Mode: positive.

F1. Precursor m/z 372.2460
86.0971 26 C5H12N+
114.0907 82 C6H12NO+
128.1059 70 C7H14NO+
188.0698 19 C11H10NO2+
194.1158 100
195.1181 20
212.1257 30 C6H18N3O5+
224.1733 27
225.1770 18
227.1748 27 C12H23N2O2+
Likely formula C18H33N3O5 ([M+H]+, ion C18H34N3O5+). This scan alone may not settle the call. Confidence 0.79. It comes off at 3.7 min.

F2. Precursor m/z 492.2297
107.0491 87 C7H7O+
133.0641 89
144.0790 51
172.0584 53
219.1114 31
265.1151 53
283.1485 54
297.1448 25 C14H21N2O5+
331.1472 100 C21H19N2O2+
332.1476 29
Tentative composition C24H34N3O8+. This scan alone may not settle the call. Confidence 0.72. It comes off at 3.7 min.

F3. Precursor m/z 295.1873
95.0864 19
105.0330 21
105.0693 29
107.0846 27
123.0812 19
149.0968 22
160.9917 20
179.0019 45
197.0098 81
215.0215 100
Tentative composition C17H27O4+. It comes off at 3.9 min.

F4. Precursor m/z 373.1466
85.0287 17 C4H5O2+
149.0590 18
197.0565 16 C8H9N2O4+
198.0641 100
214.0592 58
232.0690 75
241.0683 12
260.0642 28
327.1402 13
355.1368 71
Tentative composition C18H21N4O5+. This scan alone may not settle the call. Confidence 0.83. It comes off at 4.1 min.

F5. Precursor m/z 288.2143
85.0289 100 C4H5O2+
86.0329 5
109.1006 2
144.1013 11 C7H14NO2+
229.1404 8
288.2144 15
Tentative composition C15H30NO4+. This scan alone may not settle the call. Confidence 0.72. It comes off at 4.2 min.

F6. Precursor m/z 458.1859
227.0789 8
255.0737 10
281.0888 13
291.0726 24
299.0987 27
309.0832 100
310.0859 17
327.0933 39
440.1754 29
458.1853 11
Mass differences fit H2O to 440.1754. Formula candidates: C24H28NO8+ (score 0.52, explains 94%). If right, neutral C24H27NO8, [M+H]+. Assuming C24H28NO8+: assigned ions: 440.1754 C24H26NO7+, 227.0789 C7H15O8+. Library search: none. It comes off at 4.7 min.

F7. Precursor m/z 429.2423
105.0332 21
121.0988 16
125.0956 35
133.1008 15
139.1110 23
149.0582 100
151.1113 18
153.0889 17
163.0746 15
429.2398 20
Formula candidates: C21H37N2O5S+ (score 0.09, explains 96%). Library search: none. It comes off at 5.1 min.

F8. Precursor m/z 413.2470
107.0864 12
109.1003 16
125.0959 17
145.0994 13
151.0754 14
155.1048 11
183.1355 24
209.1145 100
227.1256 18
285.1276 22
Small ions: 107.0864 C8H11+. No formula scored well. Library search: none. It comes off at 5.3 min.

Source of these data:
Organism: Homo sapiens
Acquired on: maXis
Preparation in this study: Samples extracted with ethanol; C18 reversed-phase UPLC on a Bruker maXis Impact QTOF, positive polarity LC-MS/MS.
Method: C18 RP-UPLC maXis Impact positive mode
Clinical group: healthy late preterm infant
Material: feces
